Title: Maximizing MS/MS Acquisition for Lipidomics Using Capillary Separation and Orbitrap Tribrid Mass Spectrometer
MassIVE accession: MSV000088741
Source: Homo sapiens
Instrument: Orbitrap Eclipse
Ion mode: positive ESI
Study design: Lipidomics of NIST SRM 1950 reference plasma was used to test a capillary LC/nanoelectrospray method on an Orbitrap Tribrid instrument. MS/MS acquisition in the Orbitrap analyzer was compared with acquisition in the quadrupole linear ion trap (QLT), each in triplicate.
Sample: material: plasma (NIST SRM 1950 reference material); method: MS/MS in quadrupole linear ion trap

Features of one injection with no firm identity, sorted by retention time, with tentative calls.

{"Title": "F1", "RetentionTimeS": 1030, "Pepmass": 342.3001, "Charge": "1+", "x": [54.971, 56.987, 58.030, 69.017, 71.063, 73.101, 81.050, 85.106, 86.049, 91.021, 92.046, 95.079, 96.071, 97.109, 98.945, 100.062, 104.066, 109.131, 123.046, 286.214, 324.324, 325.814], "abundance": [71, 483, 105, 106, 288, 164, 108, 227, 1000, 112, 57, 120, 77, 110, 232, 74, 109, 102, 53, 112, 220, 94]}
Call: Ion formula probably C20H40NO3+. Some main peaks are unassigned, so the spectrum may be mixed.

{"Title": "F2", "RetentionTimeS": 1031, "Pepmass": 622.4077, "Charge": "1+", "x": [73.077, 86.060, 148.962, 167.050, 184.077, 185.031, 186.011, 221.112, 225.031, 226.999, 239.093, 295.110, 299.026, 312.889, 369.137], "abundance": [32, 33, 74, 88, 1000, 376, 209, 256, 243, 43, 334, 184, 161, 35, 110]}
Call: Ion formula probably C31H61NO9P+.

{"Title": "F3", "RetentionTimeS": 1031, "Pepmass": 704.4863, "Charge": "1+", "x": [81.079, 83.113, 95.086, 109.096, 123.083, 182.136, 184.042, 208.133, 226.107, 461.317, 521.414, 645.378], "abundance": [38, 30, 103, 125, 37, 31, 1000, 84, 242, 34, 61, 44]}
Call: Ion formula probably C37H71NO9P+. A better scan would help confirm this.

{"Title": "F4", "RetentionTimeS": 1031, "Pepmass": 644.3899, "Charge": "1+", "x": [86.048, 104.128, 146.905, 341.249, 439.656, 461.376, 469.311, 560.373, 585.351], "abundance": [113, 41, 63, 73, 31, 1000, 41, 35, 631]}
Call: Ion formula C31H60NNaO9P+; adduct and structure open. Class: Glycerophospholipids. A better scan would help confirm this. Estimated probability 0.98.
Peak assignments: 585.351 C29H55NaO8P+ loss of C2H5NO

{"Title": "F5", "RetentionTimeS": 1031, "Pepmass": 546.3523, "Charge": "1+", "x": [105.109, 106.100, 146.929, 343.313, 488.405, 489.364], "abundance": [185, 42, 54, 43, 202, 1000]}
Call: Ion formula probably C26H54NNaO7P+. A better scan would help confirm this.

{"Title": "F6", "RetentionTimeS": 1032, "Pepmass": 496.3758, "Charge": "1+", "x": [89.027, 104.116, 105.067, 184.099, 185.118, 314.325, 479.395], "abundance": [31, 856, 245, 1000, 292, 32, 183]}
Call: Ion formula C25H55NO6P+; adduct and structure open. A better scan would help confirm this. Some main peaks are unassigned, so the spectrum may be mixed.

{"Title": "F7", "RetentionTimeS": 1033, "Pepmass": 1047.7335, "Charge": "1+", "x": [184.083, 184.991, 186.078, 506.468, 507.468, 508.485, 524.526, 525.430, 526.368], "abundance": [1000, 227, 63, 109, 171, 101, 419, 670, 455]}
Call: Ion formula C52H109N2O14P2+; adduct and structure open. A better scan would help confirm this. Estimated probability 0.97.
Peak assignments: 508.485 C36H62N+ | 506.468 C29H65NO3P+ | 184.083 C8H12N2O3+•

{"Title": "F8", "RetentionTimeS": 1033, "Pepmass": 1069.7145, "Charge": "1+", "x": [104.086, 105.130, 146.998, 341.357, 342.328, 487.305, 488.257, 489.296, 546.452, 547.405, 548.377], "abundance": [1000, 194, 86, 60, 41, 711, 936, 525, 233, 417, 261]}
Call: Ion formula C52H108N2NaO14P2+; adduct and structure open. A better scan would help confirm this.

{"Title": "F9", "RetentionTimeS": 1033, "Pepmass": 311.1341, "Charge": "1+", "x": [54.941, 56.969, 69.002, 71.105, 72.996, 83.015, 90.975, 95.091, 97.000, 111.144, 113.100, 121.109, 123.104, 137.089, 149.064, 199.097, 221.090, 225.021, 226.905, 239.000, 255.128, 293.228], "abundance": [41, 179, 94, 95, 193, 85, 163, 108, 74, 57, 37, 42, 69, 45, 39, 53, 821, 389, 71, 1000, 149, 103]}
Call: Likely siloxane background ion. A better scan would help confirm this. Estimated probability 0.93.

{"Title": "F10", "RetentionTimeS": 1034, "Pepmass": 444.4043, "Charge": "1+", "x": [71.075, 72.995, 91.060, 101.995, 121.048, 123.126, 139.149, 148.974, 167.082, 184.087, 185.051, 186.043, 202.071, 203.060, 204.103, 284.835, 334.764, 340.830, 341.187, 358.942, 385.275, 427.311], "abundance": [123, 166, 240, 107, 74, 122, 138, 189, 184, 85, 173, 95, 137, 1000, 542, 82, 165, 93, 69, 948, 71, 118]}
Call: Ion formula probably C26H54NO4+. Some main peaks are unassigned, so the spectrum may be mixed.

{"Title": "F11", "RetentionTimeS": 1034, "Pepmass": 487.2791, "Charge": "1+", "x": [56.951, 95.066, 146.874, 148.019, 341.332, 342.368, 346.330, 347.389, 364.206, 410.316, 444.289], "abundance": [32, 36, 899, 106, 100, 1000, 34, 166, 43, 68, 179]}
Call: Ion formula probably C23H45NaO7P+. A better scan would help confirm this. Some main peaks are unassigned, so the spectrum may be mixed.

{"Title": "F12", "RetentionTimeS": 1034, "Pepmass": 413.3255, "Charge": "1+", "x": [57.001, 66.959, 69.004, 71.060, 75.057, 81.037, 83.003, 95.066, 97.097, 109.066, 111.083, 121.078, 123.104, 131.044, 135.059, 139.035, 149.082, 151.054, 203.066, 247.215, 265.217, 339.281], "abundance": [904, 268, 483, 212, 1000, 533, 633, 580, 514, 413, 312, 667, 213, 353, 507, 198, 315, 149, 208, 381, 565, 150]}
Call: Ion formula C24H45O5+; adduct and structure open. A better scan would help confirm this. Some main peaks are unassigned, so the spectrum may be mixed.

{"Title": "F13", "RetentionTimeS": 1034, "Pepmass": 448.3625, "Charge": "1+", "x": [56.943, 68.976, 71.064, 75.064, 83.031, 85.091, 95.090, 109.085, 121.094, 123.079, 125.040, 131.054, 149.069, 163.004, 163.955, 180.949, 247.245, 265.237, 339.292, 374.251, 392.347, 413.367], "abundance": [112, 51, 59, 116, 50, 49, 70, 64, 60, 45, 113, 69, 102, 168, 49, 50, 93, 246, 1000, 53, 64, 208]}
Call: Ion formula probably C24H50NO6+. A better scan would help confirm this.

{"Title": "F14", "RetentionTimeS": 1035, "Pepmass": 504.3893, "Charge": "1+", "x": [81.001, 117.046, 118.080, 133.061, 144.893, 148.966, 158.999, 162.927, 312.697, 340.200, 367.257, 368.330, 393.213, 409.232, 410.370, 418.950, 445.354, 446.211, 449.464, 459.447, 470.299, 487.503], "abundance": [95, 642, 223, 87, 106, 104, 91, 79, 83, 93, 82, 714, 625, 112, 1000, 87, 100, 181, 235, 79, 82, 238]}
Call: Ion formula C27H54NO7+; adduct and structure open. A better scan would help confirm this. Some main peaks are unassigned, so the spectrum may be mixed.

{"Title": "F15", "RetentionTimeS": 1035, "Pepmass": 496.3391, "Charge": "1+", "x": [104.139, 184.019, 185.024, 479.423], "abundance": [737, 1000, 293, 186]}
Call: Ion formula C24H51NO7P+; adduct and structure open. A better scan would help confirm this. Some main peaks are unassigned, so the spectrum may be mixed.

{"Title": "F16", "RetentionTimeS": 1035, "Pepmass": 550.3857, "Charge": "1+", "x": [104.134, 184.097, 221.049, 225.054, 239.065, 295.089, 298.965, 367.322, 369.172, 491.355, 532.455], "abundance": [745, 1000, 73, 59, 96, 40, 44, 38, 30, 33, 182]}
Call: Ion formula probably C28H57NO7P+. A better scan would help confirm this. Estimated probability 0.74.
Peak assignments: 184.097 C9H14NO3+

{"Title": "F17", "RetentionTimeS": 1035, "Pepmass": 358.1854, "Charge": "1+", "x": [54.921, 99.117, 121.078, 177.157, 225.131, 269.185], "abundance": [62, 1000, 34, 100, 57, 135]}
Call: Ion C17H28NO7+, likely [M+NH4]+ of C17H24O7; structure open. A better scan would help confirm this. Estimated probability 0.71.
Peak assignments: 99.117 C7H15+

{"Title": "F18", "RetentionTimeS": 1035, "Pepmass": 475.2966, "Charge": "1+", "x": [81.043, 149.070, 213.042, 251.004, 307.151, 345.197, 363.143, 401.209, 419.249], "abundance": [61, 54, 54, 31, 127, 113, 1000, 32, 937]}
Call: Ion formula C28H44O4P+; adduct and structure open. A better scan would help confirm this.

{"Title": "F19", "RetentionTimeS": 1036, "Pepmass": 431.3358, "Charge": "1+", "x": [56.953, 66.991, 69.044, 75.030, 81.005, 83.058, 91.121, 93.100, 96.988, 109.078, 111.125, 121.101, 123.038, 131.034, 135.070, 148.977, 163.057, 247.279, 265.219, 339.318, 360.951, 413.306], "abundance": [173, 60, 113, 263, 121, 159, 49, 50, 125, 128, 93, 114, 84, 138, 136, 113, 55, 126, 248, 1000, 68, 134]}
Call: No annotation.

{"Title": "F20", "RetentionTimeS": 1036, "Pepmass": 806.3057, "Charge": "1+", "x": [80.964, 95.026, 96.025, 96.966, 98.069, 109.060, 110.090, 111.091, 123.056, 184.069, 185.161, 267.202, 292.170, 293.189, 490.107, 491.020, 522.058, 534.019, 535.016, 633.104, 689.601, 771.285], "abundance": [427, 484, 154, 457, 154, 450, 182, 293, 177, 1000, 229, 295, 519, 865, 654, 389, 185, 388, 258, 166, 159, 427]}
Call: Unassigned.

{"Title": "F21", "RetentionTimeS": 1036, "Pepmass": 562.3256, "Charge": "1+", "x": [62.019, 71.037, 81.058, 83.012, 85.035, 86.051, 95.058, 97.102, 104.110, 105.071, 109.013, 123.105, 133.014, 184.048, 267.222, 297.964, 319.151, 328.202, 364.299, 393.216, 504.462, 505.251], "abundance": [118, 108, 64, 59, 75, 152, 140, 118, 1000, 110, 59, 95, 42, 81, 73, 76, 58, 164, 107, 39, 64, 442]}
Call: Ion formula probably C26H54KNO7P+. A better scan would help confirm this. Some main peaks are unassigned, so the spectrum may be mixed.

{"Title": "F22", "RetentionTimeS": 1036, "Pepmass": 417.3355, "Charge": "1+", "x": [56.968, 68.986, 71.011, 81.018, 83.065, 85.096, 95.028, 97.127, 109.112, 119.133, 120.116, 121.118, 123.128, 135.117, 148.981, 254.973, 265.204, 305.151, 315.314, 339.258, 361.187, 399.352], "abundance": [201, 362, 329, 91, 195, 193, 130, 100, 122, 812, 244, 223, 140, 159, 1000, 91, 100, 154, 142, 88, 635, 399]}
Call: Unknown.
